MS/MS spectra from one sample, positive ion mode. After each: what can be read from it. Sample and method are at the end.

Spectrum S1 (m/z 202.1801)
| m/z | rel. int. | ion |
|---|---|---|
| 102.0914 | 100 | C5H12NO+ |
| 202.1797 | 35 | C11H24NO2+ (precursor) |
| 84.0817 | 19 |  |
| 85.0292 | 16 |  |
| 85.0654 | 15 | C5H9O+ |
| 164.9294 | 8 |  |
| 123.1171 | 7 | C9H15+ |
| 103.0944 | 7 |  |
| 146.1188 | 5 |  |
| 81.0700 | 4 |  |
| 62.0618 | 3 |  |
| 142.9471 | 2 |  |
| 128.1082 | 2 |  |
Assignment: Ion formula probably C11H24NO2+. A better scan would help confirm this. Observed at 0.3 min.
Structure candidates for C11H23NO2 [M+H]+, most likely first: 4-Hydroxy-1-(2-hydroxyethyl)-2,2,6,6-tetramethylpiperidine, CC1(C)CC(O)CC(C)(C)N1CCO (27%); 1-(2-hydroxyethyl)-2,2,5,5-tetramethylpiperidin-4-ol, CC1(C)CN(CCO)C(C)(C)CC1O (6%); 1-hydroxy-2,2,6-trimethyl-6-propylpiperidin-4-ol, CCCC1(C)CC(O)CC(C)(C)N1O (3%); not listed (64%)

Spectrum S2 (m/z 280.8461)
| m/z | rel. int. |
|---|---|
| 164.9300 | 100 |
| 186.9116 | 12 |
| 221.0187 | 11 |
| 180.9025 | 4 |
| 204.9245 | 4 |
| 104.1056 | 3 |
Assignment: Reads as inorganic or metal-containing ion. Observed at 0.3 min.

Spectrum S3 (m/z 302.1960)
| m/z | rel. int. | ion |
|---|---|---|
| 102.0918 | 100 | C5H12NO+ |
| 123.1173 | 40 | C9H15+ |
| 302.1963 | 22 | C15H28NO5+ (precursor) |
| 81.0704 | 13 | C6H9+ |
| 84.0809 | 8 | C5H10N+ |
| 128.1064 | 7 | C7H14NO+ |
| 103.0938 | 6 |  |
| 124.1196 | 4 |  |
| 95.0851 | 3 |  |
| 121.1018 | 3 |  |
| 85.0655 | 2 |  |
Assignment: [M+H]+ of C15H27NO5; best candidate, uncertain: CC1(C)CC(OC(=O)CCC(=O)O)CC(C)(C)N1CCO. Observed at 0.8 min.
Structure candidates for C15H27NO5 [M+H]+, most likely first: CC1(C)CC(OC(=O)CCC(=O)O)CC(C)(C)N1CCO (65%); CC1(C)CC(O)CC(C)(C)N1CCOC(=O)CCC(=O)O (5%); CCON1C(C)(C)CC(OC(=O)CCC(=O)O)CC1(C)C (4%); CC(O)N1C(C)(C)CC(OC(=O)CCC(=O)O)CC1(C)C (3%); not listed (23%)

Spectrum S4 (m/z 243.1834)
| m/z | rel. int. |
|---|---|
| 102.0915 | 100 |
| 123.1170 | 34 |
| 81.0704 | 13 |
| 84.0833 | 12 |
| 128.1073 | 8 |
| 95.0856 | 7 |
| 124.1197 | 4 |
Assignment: By mass alone: 128.1073 C7H14NO+, 123.1170 C9H15+, 102.0915 C5H12NO+, 95.0856 C7H11+, 81.0704 C6H9+. Observed at 1.6 min.

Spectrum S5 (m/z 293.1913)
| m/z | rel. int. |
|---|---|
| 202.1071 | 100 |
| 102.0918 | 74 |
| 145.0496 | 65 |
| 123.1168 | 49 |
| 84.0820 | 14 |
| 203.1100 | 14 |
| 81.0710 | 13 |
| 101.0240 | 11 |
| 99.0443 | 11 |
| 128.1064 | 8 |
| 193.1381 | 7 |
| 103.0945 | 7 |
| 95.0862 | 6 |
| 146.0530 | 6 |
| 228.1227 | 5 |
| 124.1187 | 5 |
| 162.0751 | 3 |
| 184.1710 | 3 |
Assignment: By mass alone: 123.1168 C9H15+, 102.0918 C5H12NO+, 95.0862 C7H11+. Observed at 2.6 min.

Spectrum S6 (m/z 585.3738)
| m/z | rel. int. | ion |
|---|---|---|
| 585.3735 | 100 | C30H53N2O9+ (precursor) |
| 202.1064 | 39 | C9H16NO4+ |
| 102.0919 | 37 | C5H12NO+ |
| 385.2693 | 11 | C20H37N2O5+ |
| 284.1861 | 10 |  |
| 302.1976 | 7 | C18H26N2O2+• |
| 184.1695 | 5 | C11H22NO+ |
| 123.1167 | 4 | C9H15+ |
| 402.2158 | 4 |  |
| 485.3551 | 3 | C26H49N2O6+ |
| 203.1100 | 3 |  |
| 228.1231 | 3 | C11H18NO4+ |
| 128.1061 | 3 | C7H14NO+ |
| 467.3491 | 3 |  |
| 103.0930 | 3 |  |
| 285.1861 | 3 |  |
| 403.2129 | 2 |  |
| 386.2719 | 2 |  |
Assignment: Likely formula C30H52N2O9 ([M+H]+, ion C30H53N2O9+). Observed at 2.6 min.

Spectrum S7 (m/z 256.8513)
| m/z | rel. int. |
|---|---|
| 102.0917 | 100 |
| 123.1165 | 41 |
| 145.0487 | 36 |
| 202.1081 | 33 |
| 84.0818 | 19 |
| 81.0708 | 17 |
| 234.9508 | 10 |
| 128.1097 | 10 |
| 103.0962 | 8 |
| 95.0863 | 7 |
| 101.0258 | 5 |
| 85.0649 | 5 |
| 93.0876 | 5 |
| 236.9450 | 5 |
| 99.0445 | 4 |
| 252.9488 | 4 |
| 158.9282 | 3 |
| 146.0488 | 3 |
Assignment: No confident match or formula. Observed at 2.7 min.

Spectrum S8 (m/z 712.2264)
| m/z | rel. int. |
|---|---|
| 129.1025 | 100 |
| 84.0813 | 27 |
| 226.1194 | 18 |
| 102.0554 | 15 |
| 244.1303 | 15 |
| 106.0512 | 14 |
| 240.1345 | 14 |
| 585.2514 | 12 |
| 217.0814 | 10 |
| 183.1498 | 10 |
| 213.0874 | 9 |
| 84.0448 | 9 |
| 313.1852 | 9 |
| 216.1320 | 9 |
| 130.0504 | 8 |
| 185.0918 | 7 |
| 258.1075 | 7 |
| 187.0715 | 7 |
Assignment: By mass alone: 129.1025 C6H13N2O+, 102.0554 C4H8NO2+, 84.0813 C5H10N+, 84.0448 C4H6NO+. Possible markers: 84.0813 (lysine or pipecolate immonium). Observed at 2.9 min.

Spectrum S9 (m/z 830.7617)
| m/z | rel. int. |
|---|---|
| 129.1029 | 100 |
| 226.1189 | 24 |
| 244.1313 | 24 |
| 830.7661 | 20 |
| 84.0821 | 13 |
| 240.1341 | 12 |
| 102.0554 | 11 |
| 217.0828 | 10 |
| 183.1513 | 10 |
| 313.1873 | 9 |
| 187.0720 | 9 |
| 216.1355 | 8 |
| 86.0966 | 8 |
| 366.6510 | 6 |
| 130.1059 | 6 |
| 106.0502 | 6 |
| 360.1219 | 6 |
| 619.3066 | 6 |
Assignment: By mass alone: 106.0502 C3H8NO3+, 102.0554 C4H8NO2+, 86.0966 C5H12N+. Observed at 2.9 min.

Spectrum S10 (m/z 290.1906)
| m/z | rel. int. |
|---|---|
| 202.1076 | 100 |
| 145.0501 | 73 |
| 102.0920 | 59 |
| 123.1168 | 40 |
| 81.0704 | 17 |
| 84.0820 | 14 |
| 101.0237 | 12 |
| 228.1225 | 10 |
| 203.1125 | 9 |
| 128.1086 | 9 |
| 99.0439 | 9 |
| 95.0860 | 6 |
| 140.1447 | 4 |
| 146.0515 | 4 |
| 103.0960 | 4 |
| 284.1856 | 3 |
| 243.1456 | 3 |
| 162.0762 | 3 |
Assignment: By mass alone: 123.1168 C9H15+, 102.0920 C5H12NO+, 95.0860 C7H11+, 81.0704 C6H9+. Observed at 2.9 min.

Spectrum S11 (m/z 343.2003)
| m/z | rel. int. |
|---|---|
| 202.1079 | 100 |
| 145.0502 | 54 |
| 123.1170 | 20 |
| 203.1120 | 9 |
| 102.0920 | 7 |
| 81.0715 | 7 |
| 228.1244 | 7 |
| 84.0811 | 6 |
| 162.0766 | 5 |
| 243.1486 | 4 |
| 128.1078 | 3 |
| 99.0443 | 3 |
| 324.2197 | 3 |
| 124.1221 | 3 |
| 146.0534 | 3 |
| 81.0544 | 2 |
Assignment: By mass alone: 123.1170 C9H15+, 102.0920 C5H12NO+, 84.0811 C5H10N+. Observed at 2.9 min.

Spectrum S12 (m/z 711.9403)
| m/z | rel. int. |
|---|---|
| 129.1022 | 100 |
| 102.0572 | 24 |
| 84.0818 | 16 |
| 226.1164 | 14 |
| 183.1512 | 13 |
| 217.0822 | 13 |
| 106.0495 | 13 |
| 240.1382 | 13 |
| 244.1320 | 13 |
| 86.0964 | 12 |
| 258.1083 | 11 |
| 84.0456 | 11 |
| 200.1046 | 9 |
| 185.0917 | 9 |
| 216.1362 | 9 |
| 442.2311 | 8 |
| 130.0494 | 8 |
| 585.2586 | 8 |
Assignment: By mass alone: 130.0494 C5H8NO3+, 129.1022 C6H13N2O+, 106.0495 C3H8NO3+, 86.0964 C5H12N+. Observed at 2.9 min.

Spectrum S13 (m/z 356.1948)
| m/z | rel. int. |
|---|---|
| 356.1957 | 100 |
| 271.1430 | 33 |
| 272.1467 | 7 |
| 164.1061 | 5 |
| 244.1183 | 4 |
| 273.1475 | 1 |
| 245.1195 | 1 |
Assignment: Ranked ion formulas (unconfirmed): C20H26N3O3+, score 0.72. Top candidate: [M+H]+ of C20H25N3O3. Assuming C20H26N3O3+: peaks explained: 271.1430 C16H19N2O2+, 164.1061 C10H14NO+. Observed at 3.0 min.

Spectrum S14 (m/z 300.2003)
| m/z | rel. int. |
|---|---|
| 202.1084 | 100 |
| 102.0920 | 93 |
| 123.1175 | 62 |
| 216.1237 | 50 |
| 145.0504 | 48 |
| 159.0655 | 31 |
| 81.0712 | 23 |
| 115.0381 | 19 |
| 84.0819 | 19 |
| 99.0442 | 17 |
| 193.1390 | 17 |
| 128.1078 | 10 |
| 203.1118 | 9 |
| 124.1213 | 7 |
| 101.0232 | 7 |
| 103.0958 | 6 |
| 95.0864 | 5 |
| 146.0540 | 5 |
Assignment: Ion formula probably C12H30NO7+. The call may need more than this one scan. Observed at 3.0 min.

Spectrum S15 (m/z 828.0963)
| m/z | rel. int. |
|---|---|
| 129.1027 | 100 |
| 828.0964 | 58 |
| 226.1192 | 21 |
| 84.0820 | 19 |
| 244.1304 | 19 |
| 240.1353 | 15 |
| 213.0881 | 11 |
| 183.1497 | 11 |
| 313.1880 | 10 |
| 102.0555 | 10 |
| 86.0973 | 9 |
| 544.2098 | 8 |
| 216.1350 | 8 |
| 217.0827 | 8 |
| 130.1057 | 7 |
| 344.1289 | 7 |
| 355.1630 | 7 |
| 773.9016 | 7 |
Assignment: By mass alone: 129.1027 C6H13N2O+, 102.0555 C4H8NO2+. Observed at 3.0 min.

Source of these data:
Organism: Mus musculus
Acquired on: impact
Preparation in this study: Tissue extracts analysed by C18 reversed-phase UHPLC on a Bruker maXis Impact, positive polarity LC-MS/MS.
Material: uterus
Method: C18 RP-UHPLC positive maXis Impact
MassIVE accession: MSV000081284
